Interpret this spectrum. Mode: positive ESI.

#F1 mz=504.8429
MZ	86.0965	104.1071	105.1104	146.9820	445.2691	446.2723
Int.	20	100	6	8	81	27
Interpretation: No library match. No formula scored well. Small ions: 104.1071 C5H14NO+, 86.0965 C5H12N+. Commonly read as 104.1071 (choline), 86.0965 (leucine or isoleucine immonium), though other structures fit.

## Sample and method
Acquired on: Q Exactive
Preparation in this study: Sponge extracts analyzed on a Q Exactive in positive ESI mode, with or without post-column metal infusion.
Run details: method: positive mode, V/Ca/Mg infusion; material: sponge extract
Title: 06102022 QE pos-mode
